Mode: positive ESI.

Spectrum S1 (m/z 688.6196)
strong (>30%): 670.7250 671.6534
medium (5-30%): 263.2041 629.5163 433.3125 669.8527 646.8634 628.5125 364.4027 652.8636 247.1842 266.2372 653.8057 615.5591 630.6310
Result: Reads as inorganic or metal-containing ion. Confidence 0.65. Observed at 64.7 min.

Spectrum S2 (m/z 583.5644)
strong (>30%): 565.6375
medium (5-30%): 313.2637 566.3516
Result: Ion formula probably C37H75O4+. A better scan would help confirm this. Much of the strong signal is not assigned to this ion. Observed at 65.2 min.

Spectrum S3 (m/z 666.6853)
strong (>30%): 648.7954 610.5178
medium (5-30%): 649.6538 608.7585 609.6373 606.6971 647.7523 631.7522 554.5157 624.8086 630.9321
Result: Reads as inorganic or metal-containing ion. Confidence 0.65. Observed at 65.5 min.

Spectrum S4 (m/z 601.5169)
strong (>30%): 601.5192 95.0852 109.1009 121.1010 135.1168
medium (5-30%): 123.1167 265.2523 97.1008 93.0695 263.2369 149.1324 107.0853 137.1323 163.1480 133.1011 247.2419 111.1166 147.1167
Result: Likely formula C39H70O5 ([M+H-H2O]+, ion C39H69O4+). Confidence 0.84. Observed at 65.9 min.
Fragment ions: 93.0695 C7H9+; 95.0852 C7H11+; 97.1008 C7H13+; 107.0853 C8H11+; 109.1009 C8H13+; 111.1166 C8H15+; 121.1010 C9H13+; 123.1167 C9H15+; 133.1011 C10H13+; 135.1168 C10H15+; 137.1323 C10H17+; 147.1167 C11H15+; 149.1324 C11H17+; 163.1480 C12H19+; 247.2419 C18H31+; 263.2369 C18H31O+; 265.2523 C18H33O+; 601.5192 C39H69O4+ (precursor)

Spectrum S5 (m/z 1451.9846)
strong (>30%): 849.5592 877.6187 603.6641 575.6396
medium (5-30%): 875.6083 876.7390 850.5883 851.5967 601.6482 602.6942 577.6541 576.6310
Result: Ion formula probably C79H146NaO17P2+. A better scan would help confirm this. Much of the strong signal is not assigned to this ion. Observed at 66.3 min.

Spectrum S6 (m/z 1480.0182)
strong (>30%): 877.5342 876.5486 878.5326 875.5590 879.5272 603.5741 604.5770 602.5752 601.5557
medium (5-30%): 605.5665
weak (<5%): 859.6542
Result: Ion formula probably C83H149O17P2+. Another ion of the same compound would help confirm this. Much of the strong signal is not assigned to this ion. Observed at 66.6 min.

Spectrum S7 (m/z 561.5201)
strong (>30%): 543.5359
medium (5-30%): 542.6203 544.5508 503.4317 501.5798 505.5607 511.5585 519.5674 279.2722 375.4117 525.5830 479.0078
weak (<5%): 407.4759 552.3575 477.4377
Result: Ion formula probably C35H70NaO3+. Another ion of the same compound would help confirm this. Observed at 66.7 min.

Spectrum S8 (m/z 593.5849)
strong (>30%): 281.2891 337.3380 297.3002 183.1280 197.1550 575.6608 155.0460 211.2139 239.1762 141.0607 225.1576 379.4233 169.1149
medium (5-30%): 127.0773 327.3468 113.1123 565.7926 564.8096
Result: Ion formula probably C39H77O3+. A better scan would help confirm this. Much of the strong signal is not assigned to this ion. Observed at 66.7 min.

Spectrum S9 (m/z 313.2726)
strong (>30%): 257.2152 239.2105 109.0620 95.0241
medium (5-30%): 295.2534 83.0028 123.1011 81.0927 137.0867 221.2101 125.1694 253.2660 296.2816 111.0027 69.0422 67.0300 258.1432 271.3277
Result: Ion formula probably C19H37O3+. A better scan would help confirm this. Much of the strong signal is not assigned to this ion. Observed at 66.9 min.

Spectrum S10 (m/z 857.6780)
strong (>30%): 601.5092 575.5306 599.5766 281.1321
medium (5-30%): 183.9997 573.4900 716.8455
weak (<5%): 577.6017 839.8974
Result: The ion is C51H94NaO8+. A better scan would help confirm this. Observed at 67.0 min.

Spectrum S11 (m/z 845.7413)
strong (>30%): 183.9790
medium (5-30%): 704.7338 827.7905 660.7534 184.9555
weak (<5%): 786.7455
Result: Ion formula probably C49H102N2O6P+. A better scan would help confirm this. Observed at 67.3 min.

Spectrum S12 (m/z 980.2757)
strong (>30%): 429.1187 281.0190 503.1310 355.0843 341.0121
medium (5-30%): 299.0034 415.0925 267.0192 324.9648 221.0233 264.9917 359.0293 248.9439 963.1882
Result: Reads as siloxane background ion. A better scan would help confirm this. Confidence 0.93. Observed at 67.3 min.

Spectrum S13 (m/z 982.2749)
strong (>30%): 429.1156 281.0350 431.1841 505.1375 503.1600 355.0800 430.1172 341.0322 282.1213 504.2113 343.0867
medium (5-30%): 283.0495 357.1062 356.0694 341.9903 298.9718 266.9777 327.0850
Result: Reads as siloxane background ion. A better scan would help confirm this. Confidence 0.93. Observed at 67.3 min.

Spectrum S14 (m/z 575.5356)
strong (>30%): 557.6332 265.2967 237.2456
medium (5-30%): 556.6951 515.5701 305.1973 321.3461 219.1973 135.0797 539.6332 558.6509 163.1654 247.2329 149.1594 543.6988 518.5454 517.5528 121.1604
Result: Ion formula probably C36H72NaO3+. Another ion of the same compound would help confirm this. Observed at 67.4 min.

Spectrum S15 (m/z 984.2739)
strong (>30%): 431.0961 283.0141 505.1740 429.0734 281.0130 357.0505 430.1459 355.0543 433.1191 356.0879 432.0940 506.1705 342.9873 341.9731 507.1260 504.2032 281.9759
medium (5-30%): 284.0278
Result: Reads as siloxane background ion. A better scan would help confirm this. Confidence 0.93. Observed at 67.4 min.

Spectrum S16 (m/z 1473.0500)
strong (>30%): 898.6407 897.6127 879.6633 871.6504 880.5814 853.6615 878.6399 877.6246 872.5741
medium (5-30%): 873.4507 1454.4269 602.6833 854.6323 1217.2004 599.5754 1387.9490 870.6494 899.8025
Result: Ion formula probably C81H152NO17P2+. Much of the strong signal is not assigned to this ion. Observed at 67.9 min.

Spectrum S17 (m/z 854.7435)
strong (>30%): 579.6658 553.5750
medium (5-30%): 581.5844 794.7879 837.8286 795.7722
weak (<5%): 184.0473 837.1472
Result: The ion is C51H100NO8+. A better scan would help confirm this. Observed at 68.1 min.

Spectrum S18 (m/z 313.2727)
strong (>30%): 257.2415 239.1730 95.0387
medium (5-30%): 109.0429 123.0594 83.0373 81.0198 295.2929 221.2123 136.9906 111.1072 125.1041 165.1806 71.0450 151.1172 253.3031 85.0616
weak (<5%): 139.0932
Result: Ion formula probably C19H37O3+. A better scan would help confirm this. Much of the strong signal is not assigned to this ion. Observed at 68.1 min.

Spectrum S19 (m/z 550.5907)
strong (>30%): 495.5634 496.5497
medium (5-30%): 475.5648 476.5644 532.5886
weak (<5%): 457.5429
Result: Reads as inorganic or metal-containing ion. Confidence 0.65. Observed at 68.1 min.

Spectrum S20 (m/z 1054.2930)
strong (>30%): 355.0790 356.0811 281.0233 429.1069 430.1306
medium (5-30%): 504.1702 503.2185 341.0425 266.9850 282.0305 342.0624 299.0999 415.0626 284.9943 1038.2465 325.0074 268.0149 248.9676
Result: Reads as siloxane background ion. A better scan would help confirm this. Confidence 0.93. Observed at 68.2 min.

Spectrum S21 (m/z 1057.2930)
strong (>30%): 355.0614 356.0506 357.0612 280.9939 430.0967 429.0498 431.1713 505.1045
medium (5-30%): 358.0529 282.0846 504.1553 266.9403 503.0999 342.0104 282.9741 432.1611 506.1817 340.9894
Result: Reads as siloxane background ion. A better scan would help confirm this. Confidence 0.93. Observed at 68.2 min.

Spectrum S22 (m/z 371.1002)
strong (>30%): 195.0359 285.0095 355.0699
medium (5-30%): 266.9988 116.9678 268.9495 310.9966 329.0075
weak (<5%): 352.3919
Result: Reads as siloxane background ion. Confidence 0.95. Observed at 68.3 min.

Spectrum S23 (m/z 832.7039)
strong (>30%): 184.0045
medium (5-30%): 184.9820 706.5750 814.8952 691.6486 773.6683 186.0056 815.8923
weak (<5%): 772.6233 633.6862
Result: Ion formula probably C48H97NO7P+. What was isolated is the M+2 isotope of that ion. Observed at 68.8 min.

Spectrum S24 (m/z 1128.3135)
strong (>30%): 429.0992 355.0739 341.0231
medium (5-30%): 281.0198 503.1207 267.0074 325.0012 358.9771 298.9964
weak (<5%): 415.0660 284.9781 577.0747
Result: Reads as siloxane background ion. A better scan would help confirm this. Confidence 0.93. Observed at 68.9 min.

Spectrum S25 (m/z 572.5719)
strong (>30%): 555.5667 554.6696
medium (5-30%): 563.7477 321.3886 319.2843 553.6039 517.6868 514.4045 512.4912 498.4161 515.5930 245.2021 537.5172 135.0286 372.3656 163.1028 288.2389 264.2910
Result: The ion is C37H75NNaO+. Another ion of the same compound would help confirm this. Observed at 68.9 min.

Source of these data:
Organism or sample type: Homo sapiens
Instrument: LTQ Orbitrap Velos
Sample: treatment: icMERS-CoV infection; time: 3 hours; material: Calu-3 2B4 cells; method: lipidomics, positive mode
Project: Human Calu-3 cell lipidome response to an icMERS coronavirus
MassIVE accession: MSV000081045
